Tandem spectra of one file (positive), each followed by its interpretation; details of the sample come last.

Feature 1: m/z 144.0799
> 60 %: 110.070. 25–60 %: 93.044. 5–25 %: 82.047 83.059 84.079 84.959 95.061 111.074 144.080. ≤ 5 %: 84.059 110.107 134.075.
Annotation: Unknown. tR 0.2 min.

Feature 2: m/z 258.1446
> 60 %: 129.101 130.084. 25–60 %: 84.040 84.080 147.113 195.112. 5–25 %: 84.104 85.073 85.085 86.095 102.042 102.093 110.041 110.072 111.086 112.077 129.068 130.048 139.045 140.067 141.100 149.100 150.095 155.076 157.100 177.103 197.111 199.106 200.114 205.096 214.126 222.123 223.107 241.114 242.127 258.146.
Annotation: Best ion formula, uncertain: C11H20N3O4+. tR 0.3 min.
Peak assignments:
  258.146: precursor
  223.107: C11H15N2O3+ (H2O + NH3 lost)
  222.123: C11H16N3O2+ (2 H2O lost)
  205.096: C11H13N2O2+ (2 H2O + NH3 lost)
  199.106: C9H15N2O3+ (C2H5NO lost)
  195.112: C10H15N2O2+ (CH5NO2 lost)
  177.103: C10H13N2O+ (CH7NO3 lost)
  147.113: C6H15N2O2+
  141.100: C7H13N2O+
  130.084: C6H12NO2+
  129.101: C6H13N2O+
  129.068: C10H9+
  86.095: C5H12N+
  84.080: C5H10N+

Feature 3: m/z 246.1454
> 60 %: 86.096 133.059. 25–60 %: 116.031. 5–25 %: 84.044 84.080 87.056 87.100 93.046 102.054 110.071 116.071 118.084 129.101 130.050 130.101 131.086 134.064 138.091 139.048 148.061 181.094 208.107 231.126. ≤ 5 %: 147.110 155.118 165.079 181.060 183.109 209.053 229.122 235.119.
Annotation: Likely formula C10H19N3O4 ([M+H]+, ion C10H20N3O4+). A better scan would help confirm this. tR 0.3 min.
Peak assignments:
  155.118: C8H15N2O+ (C2H5NO3 lost)
  138.091: C8H12NO+
  133.059: C4H9N2O3+
  130.050: C5H8NO3+
  129.101: C6H13N2O+
  116.071: C5H10NO2+
  110.071: C5H8N3+
  102.054: C4H8NO2+
  93.046: C5H5N2+
  87.056: C3H7N2O+
  86.096: C5H12N+
  84.080: C5H10N+
  84.044: C4H6NO+
Candidates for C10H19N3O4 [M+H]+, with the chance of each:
  Ile-Asn, CCC(C)C(N)C(=O)NC(CC(N)=O)C(=O)O 15%
  leucylasparagine, CC(C)CC(N)C(=O)NC(CC(N)=O)C(=O)O 3%
  none of these 82%

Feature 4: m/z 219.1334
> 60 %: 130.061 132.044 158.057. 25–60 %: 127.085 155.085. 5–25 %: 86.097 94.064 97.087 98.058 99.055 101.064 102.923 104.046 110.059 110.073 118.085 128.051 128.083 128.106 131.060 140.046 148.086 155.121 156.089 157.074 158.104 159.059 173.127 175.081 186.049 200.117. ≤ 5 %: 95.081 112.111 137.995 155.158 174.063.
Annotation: Likely formula C9H18N2O4 ([M+H]+, ion C9H19N2O4+). A better scan would help confirm this. tR 0.3 min.
Peak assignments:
  173.127: C8H17N2O2+ (CH2O2 lost)
  131.060: C8H7N2+ (CH12O4 lost)
  128.106: C7H14NO+ (C2H5NO3 lost)
  118.085: C5H12NO2+
  112.111: C7H14N+
  110.059: C6H8NO+
  99.055: C4H7N2O+
  94.064: C6H8N+
  86.097: C5H12N+

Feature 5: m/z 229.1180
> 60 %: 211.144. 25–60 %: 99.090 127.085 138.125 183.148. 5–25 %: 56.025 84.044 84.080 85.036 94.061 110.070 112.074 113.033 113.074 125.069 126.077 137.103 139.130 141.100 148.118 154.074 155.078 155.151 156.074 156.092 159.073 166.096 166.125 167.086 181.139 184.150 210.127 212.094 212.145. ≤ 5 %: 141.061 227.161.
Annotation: Best ion formula, uncertain: C10H17N2O4+. Another ion of the same compound would help confirm this. Some main peaks are unassigned, so the spectrum may be mixed. tR 0.4 min.

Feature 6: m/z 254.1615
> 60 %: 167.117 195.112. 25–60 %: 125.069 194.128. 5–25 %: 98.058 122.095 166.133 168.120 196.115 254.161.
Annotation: [M+H]+ of C11H19N5O2; a weak lead is Verpacamide A, NC(N)=NCCCC1NC(=O)C2CCCN2C1=O or something close to it. tR 0.4 min.
Peak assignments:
  254.161: precursor
  195.112: C10H15N2O2+ (CH5N3 lost)
  194.128: C10H16N3O+ (CH4N2O lost)
  167.117: C9H15N2O+ (C2H5N3O lost)
  166.133: C9H16N3+ (C2H4N2O2 lost)
  125.069: C6H9N2O+
  122.095: C8H12N+
Candidates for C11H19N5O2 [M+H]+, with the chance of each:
  Verpacamide A, NC(N)=NCCCC1NC(=O)C2CCCN2C1=O 67%
  none of these 33%

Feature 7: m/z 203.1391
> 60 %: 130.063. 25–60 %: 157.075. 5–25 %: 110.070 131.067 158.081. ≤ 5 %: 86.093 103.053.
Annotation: Best ion formula, uncertain: C9H19N2O3+. A better scan would help confirm this. tR 0.4 min.
Peak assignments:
  158.081: C7H12NO3+ (C2H7N lost)
  103.053: C8H7+
Candidates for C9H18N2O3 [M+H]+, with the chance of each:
  Leu-ala, CC(C)CC(N)C(=O)NC(C)C(=O)O 12%
  Ala-Ile, CCC(C)C(NC(=O)C(C)N)C(=O)O 6%
  none of these 82%

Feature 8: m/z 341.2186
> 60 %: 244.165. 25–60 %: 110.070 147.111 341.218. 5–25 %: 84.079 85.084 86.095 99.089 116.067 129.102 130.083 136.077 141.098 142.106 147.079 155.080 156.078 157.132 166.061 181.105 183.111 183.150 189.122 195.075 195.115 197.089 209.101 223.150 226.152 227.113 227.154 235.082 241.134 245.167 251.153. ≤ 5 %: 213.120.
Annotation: [M+H]+ of C16H28N4O4; probably prolylprolyllysine, NCCCCC(NC(=O)C1CCCN1C(=O)C1CCCN1)C(=O)O or a near isomer. tR 0.4 min.
Peak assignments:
  341.218: precursor
  244.165: C11H22N3O3+ (C5H7NO lost)
  241.134: C15H17N2O+
  227.154: C15H19N2+
  227.113: C9H15N4O3+
  226.152: C11H20N3O2+
  209.101: C9H13N4O2+
  197.089: C9H13N2O3+
  195.075: C9H11N2O3+
  189.122: C8H17N2O3+
  183.111: C9H15N2O2+
  166.061: C7H8N3O2+
  157.132: C8H17N2O+
  155.080: C7H11N2O2+
  147.111: C6H15N2O2+
  147.079: C10H11O+
  129.102: C6H13N2O+
  110.070: C5H8N3+
  86.095: C5H12N+
  84.079: C5H10N+
Candidates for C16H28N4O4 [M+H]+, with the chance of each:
  prolylprolyllysine, NCCCCC(NC(=O)C1CCCN1C(=O)C1CCCN1)C(=O)O 24%
  none of these 76%

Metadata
Organism: Staphylococcus aureus
MS platform: impact
Study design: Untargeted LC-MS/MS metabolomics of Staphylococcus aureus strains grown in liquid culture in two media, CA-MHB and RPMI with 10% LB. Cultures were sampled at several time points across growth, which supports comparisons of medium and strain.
This injection: medium: CA-MHB; time: 5.25 h; method: positive polarity, MS2; strain: D592
Project: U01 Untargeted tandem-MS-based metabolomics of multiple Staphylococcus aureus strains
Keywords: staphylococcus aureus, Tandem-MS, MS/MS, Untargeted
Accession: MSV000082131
